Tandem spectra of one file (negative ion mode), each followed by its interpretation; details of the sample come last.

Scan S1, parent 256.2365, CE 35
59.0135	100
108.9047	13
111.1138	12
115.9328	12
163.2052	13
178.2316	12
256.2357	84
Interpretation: Composition C16H31O2-; not identified further. What was isolated is the M+1 isotope of that ion. Confidence 0.98. tR 543 s.

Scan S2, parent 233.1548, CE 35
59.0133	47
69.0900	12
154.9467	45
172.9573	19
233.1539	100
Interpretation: Ion formula probably C15H21O2-. A better scan would help confirm this. tR 540 s.

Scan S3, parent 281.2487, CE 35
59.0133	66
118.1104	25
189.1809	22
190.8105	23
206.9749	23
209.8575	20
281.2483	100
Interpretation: Ion formula probably C18H33O2-. tR 540 s.

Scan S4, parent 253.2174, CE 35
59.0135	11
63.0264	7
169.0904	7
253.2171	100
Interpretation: Ion formula probably C16H29O2-. tR 541 s.

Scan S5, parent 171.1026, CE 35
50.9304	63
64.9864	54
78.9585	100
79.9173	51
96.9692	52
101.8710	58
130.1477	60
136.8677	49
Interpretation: Ion formula probably C9H15O3-. A better scan would help confirm this. Some main peaks are unassigned, so the spectrum may be mixed. tR 543 s.

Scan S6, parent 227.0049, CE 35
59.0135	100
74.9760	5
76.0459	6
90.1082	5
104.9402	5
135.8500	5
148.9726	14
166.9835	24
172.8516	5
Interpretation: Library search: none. Formula candidates: C6H11O5S2-, score 0.14. The spectrum may be mixed. tR 542 s.

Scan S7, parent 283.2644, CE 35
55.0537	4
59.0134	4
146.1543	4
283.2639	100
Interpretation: Ion formula probably C18H35O2-. tR 543 s.

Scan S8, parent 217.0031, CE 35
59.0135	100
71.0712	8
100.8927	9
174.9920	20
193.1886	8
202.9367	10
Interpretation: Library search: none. No confident formula. Neutral losses: C2H2O to 174.9920. tR 541 s.

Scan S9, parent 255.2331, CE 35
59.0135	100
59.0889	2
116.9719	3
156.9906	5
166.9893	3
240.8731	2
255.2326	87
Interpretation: Ion C16H31O2-, likely [M-H]- of C16H32O2; structure open. Confidence 0.79. tR 537 s.
Ranked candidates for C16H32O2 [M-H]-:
  Palmitic acid, CCCCCCCCCCCCCCCC(=O)O 35%
  Tetradecyl acetate, CCCCCCCCCCCCCCOC(C)=O 11%
  not listed 54%
Annotated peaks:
  59.0135 C2H3O2- (loss of C14H28)
  255.2326 C16H31O2- precursor

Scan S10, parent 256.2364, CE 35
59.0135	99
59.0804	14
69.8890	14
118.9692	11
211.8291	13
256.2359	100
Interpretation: Ion C16H31O2-, likely [M-H]- of C16H32O2; structure open. What was isolated is the M+1 isotope of that ion. Confidence 0.74. tR 538 s.

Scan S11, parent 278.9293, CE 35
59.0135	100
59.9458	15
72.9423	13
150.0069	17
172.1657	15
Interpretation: Likely salt cluster ion: C4H6O8ClNaK-. A better scan would help confirm this. Confidence 0.94. tR 544 s.

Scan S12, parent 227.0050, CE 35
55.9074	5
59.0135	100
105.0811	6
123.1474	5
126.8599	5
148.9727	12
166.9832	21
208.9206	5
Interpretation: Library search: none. No confident formula. The spectrum may be mixed. tR 536 s.

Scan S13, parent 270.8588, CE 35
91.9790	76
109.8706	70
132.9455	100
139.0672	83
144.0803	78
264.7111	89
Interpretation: Reads as inorganic or metal-containing ion. Confidence 0.65. tR 536 s.

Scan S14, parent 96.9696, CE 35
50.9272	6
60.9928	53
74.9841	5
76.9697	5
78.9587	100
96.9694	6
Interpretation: Ion CH2ClO3-, likely [M-H]- of CH3ClO3; structure open. A better scan would help confirm this. Confidence 0.79. tR 541 s.
Ranked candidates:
  chloromethanetriol, OC(O)(O)Cl as [M-H]- 34%
  Carbonic acid, O=C(O)O as [M+Cl]- 7%
  not listed 59%
Annotated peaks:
  60.9928 CHO3- (loss of HCl)
  78.9587 CClO2- (loss of H2O)
  96.9694 CH2ClO3- precursor

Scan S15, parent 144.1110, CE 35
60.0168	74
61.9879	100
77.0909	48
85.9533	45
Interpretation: Ion formula probably C8H15O2-. What was isolated is the M+1 isotope of that ion. tR 538 s.

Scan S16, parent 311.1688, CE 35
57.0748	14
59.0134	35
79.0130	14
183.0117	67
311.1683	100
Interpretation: Ion formula probably C17H27O3S-. A better scan would help confirm this. Confidence 0.78. The spectrum may be mixed. tR 544 s.
Annotated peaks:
  59.0134 C2H3O2-
  183.0117 C8H7O3S- (loss of C9H20)
  311.1683 C17H27O3S- precursor

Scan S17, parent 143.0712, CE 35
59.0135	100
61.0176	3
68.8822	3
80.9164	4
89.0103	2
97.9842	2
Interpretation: Ion C7H11O3-, likely [M-H]- of C7H12O3; structure open. Confidence 0.77. The spectrum may be mixed. tR 540 s.
Annotated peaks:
  59.0135 C2H3O2- (loss of C5H8O)

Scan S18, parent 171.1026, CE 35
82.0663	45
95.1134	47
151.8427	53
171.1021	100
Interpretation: Ion formula probably C9H15O3-. A better scan would help confirm this. Some main peaks are unassigned, so the spectrum may be mixed. The spectrum may be mixed. tR 538 s.

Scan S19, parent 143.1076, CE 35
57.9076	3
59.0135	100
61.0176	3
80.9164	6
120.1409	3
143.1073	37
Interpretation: Ion C8H15O2-, likely [M-H]- of C8H16O2; structure open. Confidence 0.85. tR 537 s.
Ranked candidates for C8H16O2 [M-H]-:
  octanoate, CCCCCCCC(=O)O 27%
  Hexyl acetate, CCCCCCOC(C)=O 6%
  not listed 67%
Annotated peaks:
  59.0135 C2H3O2- (loss of C6H12)
  143.1073 C8H15O2- precursor

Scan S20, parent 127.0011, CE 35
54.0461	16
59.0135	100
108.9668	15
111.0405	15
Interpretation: Ion C3H4NaO4-, likely [M+Na-2H]- of C3H6O4; structure open. This ion alone may not settle the call. Confidence 0.77. tR 544 s.
Annotated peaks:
  59.0135 C2H3O2- (loss of CHNaO2)

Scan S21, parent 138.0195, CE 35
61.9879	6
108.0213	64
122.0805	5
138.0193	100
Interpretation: Ion formula probably C6H4NO3-. tR 542 s.

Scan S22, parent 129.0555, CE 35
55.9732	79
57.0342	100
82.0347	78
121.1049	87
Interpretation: Ion formula probably C6H9O3-. A better scan would help confirm this. Some main peaks are unassigned, so the spectrum may be mixed. tR 538 s.

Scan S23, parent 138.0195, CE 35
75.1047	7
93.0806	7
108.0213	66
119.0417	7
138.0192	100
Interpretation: Ion C6H4NO3-, likely [M-H]- of C6H5NO3; structure open. tR 537 s.

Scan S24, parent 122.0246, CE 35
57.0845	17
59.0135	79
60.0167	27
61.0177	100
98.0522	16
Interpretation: Ion formula probably C6H4NO2-. A better scan would help confirm this. tR 542 s.

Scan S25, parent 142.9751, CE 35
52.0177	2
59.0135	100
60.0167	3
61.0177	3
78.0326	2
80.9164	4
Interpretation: Ion formula probably C2H4ClO5-. This ion alone may not settle the call. Confidence 0.65. The spectrum may be mixed. tR 541 s.

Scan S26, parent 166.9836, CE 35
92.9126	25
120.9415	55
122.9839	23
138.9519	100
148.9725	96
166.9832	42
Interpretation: Reads as inorganic or metal-containing ion. Confidence 0.65. tR 541 s.

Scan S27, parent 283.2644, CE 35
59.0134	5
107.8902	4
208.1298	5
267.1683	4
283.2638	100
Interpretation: Ion C18H35O2-, likely [M-H]- of C18H36O2; structure open. tR 537 s.

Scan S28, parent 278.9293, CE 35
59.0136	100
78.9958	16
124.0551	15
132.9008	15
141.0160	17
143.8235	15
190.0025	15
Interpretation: Likely salt cluster ion: C4H6O8ClNaK-. A better scan would help confirm this. Confidence 0.95. tR 536 s.

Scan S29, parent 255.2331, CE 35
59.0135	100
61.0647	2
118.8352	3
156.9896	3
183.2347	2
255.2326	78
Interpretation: Ion C16H31O2-, likely [M-H]- of C16H32O2; structure open. Confidence 0.73. tR 542 s.
Ranked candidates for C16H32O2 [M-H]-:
  Tetradecyl acetate, CCCCCCCCCCCCCCOC(C)=O 25%
  tetradecan-2-yl acetate, CCCCCCCCCCCCC(C)OC(C)=O 4%
  not listed 71%
Annotated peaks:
  59.0135 C2H3O2- (loss of C14H28)
  255.2326 C16H31O2- precursor

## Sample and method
Organism: Vibrio cholerae
MS platform: Thermo Fusion Orbitrap
Strain: N16961 background
Method: hilic neg
Material: bacterial cells
Sample: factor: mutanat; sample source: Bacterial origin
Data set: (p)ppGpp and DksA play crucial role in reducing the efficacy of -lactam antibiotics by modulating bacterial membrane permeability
